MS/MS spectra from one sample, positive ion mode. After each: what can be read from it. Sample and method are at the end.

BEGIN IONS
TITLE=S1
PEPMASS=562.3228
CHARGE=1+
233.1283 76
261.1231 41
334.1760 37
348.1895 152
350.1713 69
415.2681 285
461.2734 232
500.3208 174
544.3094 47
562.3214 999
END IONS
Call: Tentatively CCC(C)C(N)C(=O)N1CCCC1C(=O)N1CCCC1C(=O)NC(CC(C)C)C(=O)NC(C(=O)O)C(C)O or a related isomer (C26H45N5O7, [M+Na]+). Likely class: Polypeptides. (p = 0.52). tR 2.2 min.
Possible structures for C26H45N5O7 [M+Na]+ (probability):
CCC(C)C(N)C(=O)N1CCCC1C(=O)N1CCCC1C(=O)NC(CC(C)C)C(=O)NC(C(=O)O)C(C)O 26%
CCC(C)C(N)C(=O)N1CCCC1C(=O)N1CCCC1C(=O)NC(C(=O)NC(C(=O)O)C(C)O)C(C)CC (in silico) 5%
CC(C)CC(N)C(=O)N1CCCC1C(=O)N1CCCC1C(=O)NC(CC(C)C)C(=O)NC(C(=O)O)C(C)O (in silico) 3%
CCC(C)C(NC(=O)C1CCCN1C(=O)C1CCCN1C(=O)C(N)CC(C)C)C(=O)NC(C(=O)O)C(C)O (in silico) 3%
other 63%
Peak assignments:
233.1283 C13H17N2O2+
261.1231 C14H17N2O3+
334.1760 C17H24N3O4+
348.1895 C16H27N3NaO4+
350.1713 C17H24N3O5+
461.2734 C22H38N4NaO5+
500.3208 C25H43N5NaO4+ loss of CH2O3
544.3094 C26H43N5NaO6+ loss of H2O
562.3214 precursor

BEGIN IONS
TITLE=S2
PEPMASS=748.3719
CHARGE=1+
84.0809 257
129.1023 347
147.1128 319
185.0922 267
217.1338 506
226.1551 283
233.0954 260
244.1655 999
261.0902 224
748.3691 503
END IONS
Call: Likely CSCCC(NC(=O)C(N)CCC(=O)O)C(=O)N1CCCC1C(=O)NC(Cc1ccccc1)C(=O)N1CCCC1C(=O)NC(CCCCN)C(=O)O or a close isomer (C35H53N7O9S, [M+H]+). Likely class: Polypeptides. (p = 0.78). tR 2.3 min.
Possible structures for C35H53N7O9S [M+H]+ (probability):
CSCCC(NC(=O)C(N)CCC(=O)O)C(=O)N1CCCC1C(=O)NC(Cc1ccccc1)C(=O)N1CCCC1C(=O)NC(CCCCN)C(=O)O 78%
other 22%
Peak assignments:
84.0809 C5H10N+
129.1023 C6H13N2O+
147.1128 C6H15N2O2+
185.0922 C8H13N2O3+
217.1338 C13H17N2O+
226.1551 C11H20N3O2+
244.1655 C11H22N3O3+
748.3691 precursor

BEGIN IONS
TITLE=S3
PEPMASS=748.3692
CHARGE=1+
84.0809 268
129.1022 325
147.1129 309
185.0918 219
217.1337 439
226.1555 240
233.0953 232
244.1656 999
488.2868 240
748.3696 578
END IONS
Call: Likely CSCCC(NC(=O)C(N)CCC(=O)O)C(=O)N1CCCC1C(=O)NC(Cc1ccccc1)C(=O)N1CCCC1C(=O)NC(CCCCN)C(=O)O or a close isomer (C35H53N7O9S, [M+H]+). Likely class: Polypeptides. (p = 0.78). tR 2.3 min.
Possible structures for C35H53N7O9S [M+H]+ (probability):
CSCCC(NC(=O)C(N)CCC(=O)O)C(=O)N1CCCC1C(=O)NC(Cc1ccccc1)C(=O)N1CCCC1C(=O)NC(CCCCN)C(=O)O 78%
other 22%
Peak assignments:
84.0809 C5H10N+
129.1022 C6H13N2O+
147.1129 C6H15N2O2+
185.0918 C8H13N2O3+
217.1337 C13H17N2O+
226.1555 C11H20N3O2+
244.1656 C11H22N3O3+
748.3696 precursor

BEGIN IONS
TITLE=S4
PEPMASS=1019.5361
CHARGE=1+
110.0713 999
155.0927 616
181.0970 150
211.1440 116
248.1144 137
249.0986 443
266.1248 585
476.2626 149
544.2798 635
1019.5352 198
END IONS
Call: Best ion formula, uncertain: C46H75N12O12S+. (p = 0.62). tR 2.3 min.
Peak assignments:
110.0713 C5H8N3+
155.0927 C6H11N4O+
248.1144 C11H14N5O2+
266.1248 C11H16N5O3+
1019.5352 precursor

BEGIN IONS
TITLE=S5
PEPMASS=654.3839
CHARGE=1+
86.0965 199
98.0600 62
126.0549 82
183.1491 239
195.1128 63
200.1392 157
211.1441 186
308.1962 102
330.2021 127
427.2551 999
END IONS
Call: Tentatively CCC(C)C(NC(=O)C(N)CC(N)=O)C(=O)N1CCCC1C(=O)N1CCCC1C(=O)NC(CC(C)C)C(=O)NC(C(=O)O)C(C)O or a related isomer (C30H51N7O9, [M+H]+). Likely class: Polypeptides. (p = 0.51). tR 2.3 min.
Possible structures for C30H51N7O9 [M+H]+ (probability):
CCC(C)C(NC(=O)C(N)CC(N)=O)C(=O)N1CCCC1C(=O)N1CCCC1C(=O)NC(CC(C)C)C(=O)NC(C(=O)O)C(C)O 51%
CC(C)CC(NC(=O)C1CCCN1C(=O)C1CCCN1C(=O)C(CC(C)C)NC(=O)C(N)CC(N)=O)C(=O)NC(C(=O)O)C(C)O 6%
CCC(C)C(NC(=O)C1CCCN1C(=O)C1CCCN1C(=O)C(NC(=O)C(N)CC(N)=O)C(C)CC)C(=O)NC(C(=O)O)C(C)O (in silico) 3%
other 40%
Peak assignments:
86.0965 C5H12N+
98.0600 C5H8NO+
126.0549 C6H8NO2+
183.1491 C10H19N2O+
195.1128 C10H15N2O2+
200.1392 C9H18N3O2+
211.1441 C11H19N2O2+
308.1962 C16H26N3O3+
330.2021 C15H28N3O5+
427.2551 C20H35N4O6+

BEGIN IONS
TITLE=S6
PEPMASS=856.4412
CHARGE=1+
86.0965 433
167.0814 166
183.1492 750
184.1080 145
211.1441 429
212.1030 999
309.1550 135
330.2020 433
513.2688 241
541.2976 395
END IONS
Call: Best ion formula, uncertain: C37H62N9O14+. (p = 0.81). tR 2.3 min.
Peak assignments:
86.0965 C5H12N+
167.0814 C8H11N2O2+
183.1492 C10H19N2O+
184.1080 C8H14N3O2+
211.1441 C11H19N2O2+
212.1030 C9H14N3O3+
330.2020 C15H28N3O5+

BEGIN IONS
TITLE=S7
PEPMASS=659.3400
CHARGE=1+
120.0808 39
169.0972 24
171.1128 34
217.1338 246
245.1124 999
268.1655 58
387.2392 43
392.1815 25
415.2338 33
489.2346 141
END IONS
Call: Likely CC(NC(=O)C(N)C(C)C)C(=O)N1CCCC1C(=O)NC(Cc1ccccc1)C(=O)N1CCCC1C(=O)NC(CCC(=O)O)C(=O)O or a close isomer (C32H46N6O9, [M+H]+). Likely class: Carboxylic acids and derivatives. (p = 0.79). tR 2.4 min.
Possible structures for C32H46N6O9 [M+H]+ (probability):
CC(NC(=O)C(N)C(C)C)C(=O)N1CCCC1C(=O)NC(Cc1ccccc1)C(=O)N1CCCC1C(=O)NC(CCC(=O)O)C(=O)O 79%
other 21%
Peak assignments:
217.1338 C13H17N2O+
245.1124 C10H17N2O5+
268.1655 C13H22N3O3+
489.2346 C24H33N4O7+

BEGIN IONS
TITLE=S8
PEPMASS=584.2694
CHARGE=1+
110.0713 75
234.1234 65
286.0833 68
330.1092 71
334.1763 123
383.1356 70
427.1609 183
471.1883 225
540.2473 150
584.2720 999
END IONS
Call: Likely formula C24H43N5O8S ([M+Na]+, ion C24H43N5NaO8S+). This scan alone may not settle the call. (p = 0.90). tR 2.4 min.
Peak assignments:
110.0713 C5H8N3+
234.1234 C12H16N3O2+
383.1356 C14H24N4NaO5S+
427.1609 C16H28N4NaO6S+
471.1883 C18H32N4NaO7S+
584.2720 precursor

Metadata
Listed for the study as a whole: Pseudomonas, Bacillus
MS platform: Q Exactive
Study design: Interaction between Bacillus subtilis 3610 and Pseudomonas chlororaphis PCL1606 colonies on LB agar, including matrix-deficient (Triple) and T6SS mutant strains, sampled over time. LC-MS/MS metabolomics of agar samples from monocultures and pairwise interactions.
Medium: LB agar
Time: 24 h
Project: Pseud Bac timecourse 2
